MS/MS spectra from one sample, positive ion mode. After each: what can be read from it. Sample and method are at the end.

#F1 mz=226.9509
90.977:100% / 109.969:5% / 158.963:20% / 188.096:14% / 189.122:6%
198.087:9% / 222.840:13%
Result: Reads as inorganic or metal-containing ion. Confidence 0.65. It comes off at 9.0 min.

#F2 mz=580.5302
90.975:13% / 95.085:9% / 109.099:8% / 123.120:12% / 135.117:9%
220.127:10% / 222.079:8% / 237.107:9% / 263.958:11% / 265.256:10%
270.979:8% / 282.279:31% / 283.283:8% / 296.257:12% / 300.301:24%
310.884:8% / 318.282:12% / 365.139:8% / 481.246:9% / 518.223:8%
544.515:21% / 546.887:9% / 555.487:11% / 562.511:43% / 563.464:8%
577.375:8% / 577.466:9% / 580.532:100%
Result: Best ion formula, uncertain: C36H70NO4+. It comes off at 9.0 min.

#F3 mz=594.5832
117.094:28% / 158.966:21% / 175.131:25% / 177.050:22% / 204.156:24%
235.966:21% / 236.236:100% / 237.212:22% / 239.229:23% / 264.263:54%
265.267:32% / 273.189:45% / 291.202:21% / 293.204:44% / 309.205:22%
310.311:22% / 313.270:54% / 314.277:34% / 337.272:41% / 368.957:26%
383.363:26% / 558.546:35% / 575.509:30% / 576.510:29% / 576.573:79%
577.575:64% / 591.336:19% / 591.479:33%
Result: Best ion formula, uncertain: C38H76NO3+. It comes off at 9.0 min.

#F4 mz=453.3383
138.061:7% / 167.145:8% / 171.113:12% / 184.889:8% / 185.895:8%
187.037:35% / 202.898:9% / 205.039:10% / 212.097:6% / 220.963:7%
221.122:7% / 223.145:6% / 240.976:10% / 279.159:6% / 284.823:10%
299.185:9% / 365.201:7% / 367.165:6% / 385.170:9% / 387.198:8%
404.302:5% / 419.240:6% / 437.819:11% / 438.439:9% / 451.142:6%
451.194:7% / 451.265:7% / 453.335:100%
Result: Best ion formula, uncertain: C30H45O3+. A better scan would help confirm this. It comes off at 9.1 min.

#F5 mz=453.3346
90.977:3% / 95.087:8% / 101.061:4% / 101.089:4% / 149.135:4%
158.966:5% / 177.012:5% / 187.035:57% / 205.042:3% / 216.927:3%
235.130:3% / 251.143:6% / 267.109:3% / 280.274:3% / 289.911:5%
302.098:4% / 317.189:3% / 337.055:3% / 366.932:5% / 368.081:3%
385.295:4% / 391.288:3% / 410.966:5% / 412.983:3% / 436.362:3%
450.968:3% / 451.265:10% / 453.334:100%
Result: Best ion formula, uncertain: C30H45O3+. A better scan would help confirm this. It comes off at 9.1 min.

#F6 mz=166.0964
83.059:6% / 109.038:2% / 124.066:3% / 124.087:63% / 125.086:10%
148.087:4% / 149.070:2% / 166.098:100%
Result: Precursor loses C2H2O to 124.087. Fragments with one fitting formula: 148.087 C8H10N3+, 124.087 C6H10N3+. It comes off at 9.1 min.

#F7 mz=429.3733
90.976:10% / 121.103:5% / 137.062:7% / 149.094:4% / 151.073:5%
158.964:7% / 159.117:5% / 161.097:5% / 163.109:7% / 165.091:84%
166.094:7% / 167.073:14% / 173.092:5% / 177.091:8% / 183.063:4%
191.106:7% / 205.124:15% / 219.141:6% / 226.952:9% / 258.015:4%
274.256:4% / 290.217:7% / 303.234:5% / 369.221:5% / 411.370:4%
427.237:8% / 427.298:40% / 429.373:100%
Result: Best ion formula, uncertain: C29H49O2+. Confidence 0.90. It comes off at 9.1 min.
Peak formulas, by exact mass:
- 159.117 C12H15+
- 165.091 C10H13O2+
- 177.091 C11H13O2+
- 191.106 C12H15O2+
- 429.373 precursor

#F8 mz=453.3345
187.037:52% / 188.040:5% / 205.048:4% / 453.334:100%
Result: Best ion formula, uncertain: C30H45O3+. A better scan would help confirm this. It comes off at 9.1 min.

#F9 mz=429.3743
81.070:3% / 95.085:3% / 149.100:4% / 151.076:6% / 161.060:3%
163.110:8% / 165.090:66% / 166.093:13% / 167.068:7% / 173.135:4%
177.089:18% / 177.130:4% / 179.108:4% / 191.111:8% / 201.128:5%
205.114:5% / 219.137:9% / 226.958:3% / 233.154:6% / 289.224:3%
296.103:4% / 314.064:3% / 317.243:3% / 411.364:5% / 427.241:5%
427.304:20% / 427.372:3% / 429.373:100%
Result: Ion formula C29H49O2+; adduct and structure open. A better scan would help confirm this. Confidence 0.95. It comes off at 9.1 min.
Peak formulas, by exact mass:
- 81.070 C6H9+
- 95.085 C7H11+
- 165.090 C10H13O2+
- 201.128 C14H17O+
- 219.137 C14H19O2+
- 429.373 precursor

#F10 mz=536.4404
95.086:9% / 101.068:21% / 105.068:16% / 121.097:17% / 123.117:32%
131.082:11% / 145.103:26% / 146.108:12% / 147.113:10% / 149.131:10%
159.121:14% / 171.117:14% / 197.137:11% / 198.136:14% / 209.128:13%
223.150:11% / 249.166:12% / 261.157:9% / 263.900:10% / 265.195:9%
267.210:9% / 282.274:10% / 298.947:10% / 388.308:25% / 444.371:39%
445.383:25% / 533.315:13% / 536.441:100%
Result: Fragments with one fitting formula: 147.113 C6H15N2O2+, 131.082 C5H11N2O2+, 121.097 C4H13N2O2+. It comes off at 9.1 min.

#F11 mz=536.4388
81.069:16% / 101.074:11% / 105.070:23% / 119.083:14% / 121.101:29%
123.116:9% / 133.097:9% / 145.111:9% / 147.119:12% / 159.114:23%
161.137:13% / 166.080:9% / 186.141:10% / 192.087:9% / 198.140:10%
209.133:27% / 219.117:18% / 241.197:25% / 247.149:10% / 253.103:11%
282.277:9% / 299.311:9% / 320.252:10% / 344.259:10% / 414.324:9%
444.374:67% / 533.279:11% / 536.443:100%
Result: Fragments with one fitting formula: 133.097 C5H13N2O2+, 121.101 C9H13+, 105.070 C8H9+. It comes off at 9.1 min.

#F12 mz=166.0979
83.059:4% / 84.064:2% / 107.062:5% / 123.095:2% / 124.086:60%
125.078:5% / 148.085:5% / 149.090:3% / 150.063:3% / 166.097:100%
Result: C8H12N3O+; most likely C8H11N3O as [M+H]+. No structure assigned. A better scan would help confirm this. Confidence 0.83. It comes off at 9.1 min.
Peak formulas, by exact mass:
- 124.086 C6H10N3+
- 166.097 precursor
Structure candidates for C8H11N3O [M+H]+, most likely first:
- N-(2,5-dimethylpyrimidin-4-yl)acetamide, CC(=O)Nc1nc(C)ncc1C (in silico) (8%)
- CC(=O)Nc1cnc(C)nc1C (in silico) (4%)
- CC(=O)Nc1nc(C)cnc1C (in silico) (3%)
- none of these (85%)

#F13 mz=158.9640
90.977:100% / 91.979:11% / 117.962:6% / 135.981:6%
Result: Reads as inorganic or metal-containing ion. Confidence 0.80. It comes off at 9.2 min.

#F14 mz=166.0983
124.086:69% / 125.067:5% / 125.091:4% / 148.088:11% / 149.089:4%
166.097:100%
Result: Precursor loses H2O to 148.088. Fragments with one fitting formula: 124.086 C6H10N3+. It comes off at 9.2 min.

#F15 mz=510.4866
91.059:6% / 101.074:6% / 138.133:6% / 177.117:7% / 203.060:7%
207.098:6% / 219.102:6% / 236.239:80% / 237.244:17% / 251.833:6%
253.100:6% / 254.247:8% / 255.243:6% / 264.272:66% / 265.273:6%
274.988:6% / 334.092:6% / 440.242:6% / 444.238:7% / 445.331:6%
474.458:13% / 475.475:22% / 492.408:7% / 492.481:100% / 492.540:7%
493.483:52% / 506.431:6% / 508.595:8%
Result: Ion formula C32H64NO3+; adduct and structure open. A better scan would help confirm this. It comes off at 9.2 min.

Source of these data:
Sample origin: Homo sapiens
Instrument: impact
Study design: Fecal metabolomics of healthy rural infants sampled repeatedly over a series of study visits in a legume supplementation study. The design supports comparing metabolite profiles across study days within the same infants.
Sample: clinical group: healthy; time: day 12; extract: ethanol-water (9:1); method: C18 reverse phase, ESI positive, Maxis Impact HD; material: feces
Data set: Malawi Legume Study
Tags: Stool, metabolomics
Repository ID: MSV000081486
